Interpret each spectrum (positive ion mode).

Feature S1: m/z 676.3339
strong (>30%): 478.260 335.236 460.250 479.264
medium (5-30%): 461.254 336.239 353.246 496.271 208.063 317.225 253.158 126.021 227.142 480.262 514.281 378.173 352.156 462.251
C32H54NO12S+; most likely C32H53NO12S as [M+H]+. No structure assigned. Likely class: Steroids and steroid derivatives. (p = 0.83). Retention time: 274 s.
Fragment ions: m/z 126.021 C2H8NO3S+ | m/z 208.063 C7H14NO4S+ | m/z 227.142 C16H19O+ | m/z 253.158 C18H21O+ | m/z 460.250 C22H38NO9+ | m/z 480.262 C22H42NO8S+ | m/z 496.271 C26H42NO6S+ | m/z 514.281 C26H44NO7S+

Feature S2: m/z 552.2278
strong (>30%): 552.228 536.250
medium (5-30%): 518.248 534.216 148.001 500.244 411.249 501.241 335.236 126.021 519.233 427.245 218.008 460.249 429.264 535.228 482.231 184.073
Neutral losses: H2O to 534.216. No formula scored well. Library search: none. Retention time: 278 s.

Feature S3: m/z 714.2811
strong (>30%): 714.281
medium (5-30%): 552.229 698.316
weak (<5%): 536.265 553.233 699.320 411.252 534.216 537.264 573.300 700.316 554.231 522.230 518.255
Neutral losses: C6H10O5 to 552.229, C6H12O6 to 534.216. No formula scored well. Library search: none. Retention time: 275 s.

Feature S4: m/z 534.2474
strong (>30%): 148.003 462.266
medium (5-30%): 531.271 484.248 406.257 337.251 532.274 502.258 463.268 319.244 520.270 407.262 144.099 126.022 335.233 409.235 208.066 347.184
C26H41NNaO7S+; most likely C26H41NO7S as [M+Na]+. No structure assigned. Likely class: Steroids and steroid derivatives. (p = 0.86). Retention time: 272 s.
Fragment ions: m/z 126.022 C2H8NO3S+
Chance of each structure for C26H41NO7S [M+Na]+: CC(CCC(=O)NCCS(=O)(=O)O)C1CCC2C3C(=O)CC4CC(O)CCC4(C)C3CC(=O)C12C (in silico) 0.10 | not listed 0.90

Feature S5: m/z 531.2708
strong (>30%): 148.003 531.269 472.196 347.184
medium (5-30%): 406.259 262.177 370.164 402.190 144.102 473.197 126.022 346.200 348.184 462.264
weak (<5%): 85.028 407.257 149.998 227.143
C23H44N2NaO8S+; most likely C23H44N2O8S as [M+Na]+. No structure assigned. (p = 0.86). Retention time: 273 s.
Fragment ions: m/z 85.028 C4H5O2+ | m/z 126.022 C2H8NO3S+ | m/z 144.102 C7H14NO2+ | m/z 149.998 C5H5NNaOS+ | m/z 370.164 C16H29NNaO5S+ | m/z 406.259 C20H40NO5S+ | m/z 472.196 C20H35NNaO8S+ loss of C3H9N | m/z 531.269 C23H44N2NaO8S+ (precursor)
Chance of each structure for C23H44N2O8S [M+Na]+: C[N+](C)(C)CC(CC(=O)[O-])OC(=O)CCCCCCCCCCCCC(=O)NCCS(=O)(=O)O (in silico) 0.20 | not listed 0.80

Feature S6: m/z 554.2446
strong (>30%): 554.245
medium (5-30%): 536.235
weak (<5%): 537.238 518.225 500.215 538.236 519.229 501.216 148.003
Neutral losses: H2O to 536.235, 2 H2O to 518.225, 3 H2O to 500.215. Candidate ion formulas, none certain: C23H40NO14+ 0.61. If right, neutral C23H39NO14, [M+H]+. Under C23H40NO14+: peaks explained: 536.235 C23H38NO13+, 518.225 C23H36NO12+, 500.215 C23H34NO11+. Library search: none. Retention time: 295 s.

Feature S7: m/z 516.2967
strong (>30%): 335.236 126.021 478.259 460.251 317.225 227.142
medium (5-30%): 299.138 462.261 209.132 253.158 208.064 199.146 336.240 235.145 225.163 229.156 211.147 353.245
Likely Taurocholic acid, CC(CCC(=O)NCCS(=O)(=O)O)C1CCC2C3C(O)CC4CC(O)CCC4(C)C3CC(O)C12C or a close isomer (C26H45NO7S, [M+H]+). (p = 0.81). Retention time: 274 s.
Fragment ions: m/z 126.021 C2H8NO3S+ | m/z 199.146 C15H19+ | m/z 208.064 C7H14NO4S+ | m/z 209.132 C16H17+ | m/z 211.147 C16H19+ | m/z 225.163 C17H21+ | m/z 227.142 C16H19O+ | m/z 229.156 C16H21O+ | m/z 235.145 C18H19+ | m/z 253.158 C18H21O+ | m/z 353.245 C24H33O2+
Chance of each structure for C26H45NO7S [M+H]+: Taurocholic acid, CC(CCC(=O)NCCS(=O)(=O)O)C1CCC2C3C(O)CC4CC(O)CCC4(C)C3CC(O)C12C 0.06 | CC(CCC(=O)NCCS(=O)(=O)O)C1CCC2C3(O)CCC4CC(O)CCC4(C)C3CC(O)C12C 0.06 | CC(CCC(=O)O)C1CCC2C3C(O)CC4CC(O)CC(S(=O)(=O)CCN)C4(C)C3CC(O)C12C 0.06 | not listed 0.82

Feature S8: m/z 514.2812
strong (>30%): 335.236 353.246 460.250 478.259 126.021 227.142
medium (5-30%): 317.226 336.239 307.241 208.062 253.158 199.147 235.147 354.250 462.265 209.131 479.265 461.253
Likely 7-oxo-taurodeoxycholate, CC(CCC(=O)NCCS(=O)(=O)O)C1CCC2C3C(=O)CC4CC(O)CCC4(C)C3CC(O)C12C (C26H43NO7S, [M+H]+). Likely class: Steroids and steroid derivatives. (p = 0.70). Retention time: 278 s.
Fragment ions: m/z 126.021 C2H8NO3S+ | m/z 199.147 C15H19+ | m/z 208.062 C7H14NO4S+ | m/z 209.131 C16H17+ | m/z 227.142 C16H19O+ | m/z 235.147 C18H19+ | m/z 253.158 C18H21O+ | m/z 460.250 C26H38NO4S+ loss of 3 H2O | m/z 478.259 C26H40NO5S+ loss of 2 H2O
Chance of each structure for C26H43NO7S [M+H]+: 7-oxo-taurodeoxycholate, CC(CCC(=O)NCCS(=O)(=O)O)C1CCC2C3C(=O)CC4CC(O)CCC4(C)C3CC(O)C12C 0.70 | not listed 0.30

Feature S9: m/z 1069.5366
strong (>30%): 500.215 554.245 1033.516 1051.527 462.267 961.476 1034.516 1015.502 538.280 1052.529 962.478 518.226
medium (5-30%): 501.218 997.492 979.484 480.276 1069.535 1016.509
Ion formula probably C52H90KN2O14S2+. Another ion of the same compound would help confirm this. (p = 0.72). Retention time: 295 s.
Fragment ions: m/z 962.478 C49H81KNO11S2+ | m/z 1016.509 C49H87KNO14S2+ loss of C3H3N | m/z 1033.516 C52H86KN2O12S2+ loss of 2 H2O | m/z 1051.527 C52H88KN2O13S2+ loss of H2O | m/z 1069.535 C52H90KN2O14S2+ (precursor)

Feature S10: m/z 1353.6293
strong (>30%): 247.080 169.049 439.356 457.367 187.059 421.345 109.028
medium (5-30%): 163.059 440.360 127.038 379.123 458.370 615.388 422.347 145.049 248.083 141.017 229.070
Ion formula probably C63H101O31+. Likely class: Organooxygen compounds. (p = 0.89). Retention time: 283 s.
Fragment ions: m/z 109.028 C6H5O2+ | m/z 127.038 C6H7O3+ | m/z 141.017 C6H5O4+ | m/z 145.049 C6H9O4+ | m/z 163.059 C6H11O5+ | m/z 169.049 C8H9O4+ | m/z 187.059 C8H11O5+ | m/z 229.070 C10H13O6+ | m/z 247.080 C10H15O7+ | m/z 379.123 C15H23O11+ | m/z 421.345 C30H45O+ | m/z 439.356 C30H47O2+ | m/z 457.367 C30H49O3+

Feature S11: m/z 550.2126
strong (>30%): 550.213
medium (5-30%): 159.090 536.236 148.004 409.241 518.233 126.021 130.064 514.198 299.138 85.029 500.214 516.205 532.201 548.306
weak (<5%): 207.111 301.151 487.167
Neutral losses: H2O to 532.201. By mass alone: 85.029 C4H5O2+. No formula scored well. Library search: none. Retention time: 272 s.

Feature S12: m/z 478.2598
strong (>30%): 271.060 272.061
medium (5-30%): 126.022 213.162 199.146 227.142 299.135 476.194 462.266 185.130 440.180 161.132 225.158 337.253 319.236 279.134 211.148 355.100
Ion formula probably C26H40NO5S+. Likely class: Steroids and steroid derivatives. A better scan would help confirm this. (p = 0.87). Retention time: 267 s.
Fragment ions: m/z 126.022 C2H8NO3S+ | m/z 161.132 C12H17+ | m/z 185.130 C14H17+ | m/z 199.146 C15H19+ | m/z 211.148 C16H19+ | m/z 213.162 C16H21+ | m/z 227.142 C16H19O+ | m/z 271.060 C12H15O5S+

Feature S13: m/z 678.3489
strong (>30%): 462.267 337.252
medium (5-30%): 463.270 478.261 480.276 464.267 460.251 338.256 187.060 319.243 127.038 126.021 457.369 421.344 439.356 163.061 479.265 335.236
Tentatively CC(CCC(=O)NCCS(=O)(=O)O)C1CCC2C3C(O)CC4CC(OC5OC(CO)C(O)C(O)C5O)CCC4(C)C3CC(O)C12C or a related isomer (C32H55NO12S, [M+H]+). Likely class: Steroids and steroid derivatives. (p = 0.52). Retention time: 280 s.
Fragment ions: m/z 126.021 C2H8NO3S+ | m/z 127.038 C6H7O3+ | m/z 163.061 C6H11O5+ | m/z 187.060 C8H11O5+ | m/z 462.267 C22H40NO9+ | m/z 464.267 C22H42NO7S+ | m/z 478.261 C22H40NO10+
Chance of each structure for C32H55NO12S [M+H]+: CC(CCC(=O)NCCS(=O)(=O)O)C1CCC2C3C(O)CC4CC(OC5OC(CO)C(O)C(O)C5O)CCC4(C)C3CC(O)C12C 0.43 | not listed 0.57

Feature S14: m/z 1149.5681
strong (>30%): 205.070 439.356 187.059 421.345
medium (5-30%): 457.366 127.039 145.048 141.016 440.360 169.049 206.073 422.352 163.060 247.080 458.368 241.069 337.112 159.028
Tentatively CC(=O)OC1C(OC2OC(C)C(O)C(O)C2O)C(C)(C)CC2C3=CCC4C5(C)CCC(OC6OC(C(=O)O)C(O)C(OC7OC(CO)C(O)C7O)C6OC6OC(CO)C(O)C(O)C6O)C(C)(C)C5CCC4(C)C3(C)CC(O)C21CO or a related isomer (C55H88O25, [M+H]+). (p = 0.51). Retention time: 276 s.
Fragment ions: m/z 127.039 C6H7O3+ | m/z 141.016 C6H5O4+ | m/z 145.048 C6H9O4+ | m/z 159.028 C6H7O5+ | m/z 163.060 C6H11O5+ | m/z 169.049 C8H9O4+ | m/z 187.059 C8H11O5+ | m/z 205.070 C8H13O6+ | m/z 241.069 C11H13O6+ | m/z 247.080 C10H15O7+ | m/z 337.112 C13H21O10+ | m/z 421.345 C30H45O+ | m/z 439.356 C30H47O2+ | m/z 457.366 C30H49O3+

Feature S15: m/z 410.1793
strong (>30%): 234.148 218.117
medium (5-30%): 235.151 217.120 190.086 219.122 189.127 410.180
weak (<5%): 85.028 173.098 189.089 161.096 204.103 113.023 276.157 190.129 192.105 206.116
C20H28NO8+; most likely C20H27NO8 as [M+H]+. No structure assigned. (p = 0.72). Retention time: 270 s.
Fragment ions: m/z 189.127 C13H17O+ | m/z 190.086 C11H12NO2+ | m/z 217.120 C14H17O2+ | m/z 218.117 C13H16NO2+ | m/z 234.148 C14H20NO2+ | m/z 410.180 C20H28NO8+ (precursor)

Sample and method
Sample origin: Acinonyx jubatus
Mass spectrometer: maXis
Treatment: original diet (Special Beef)
Material: feces
Method: C18 positive ESI maXis
Health: healthy
Project: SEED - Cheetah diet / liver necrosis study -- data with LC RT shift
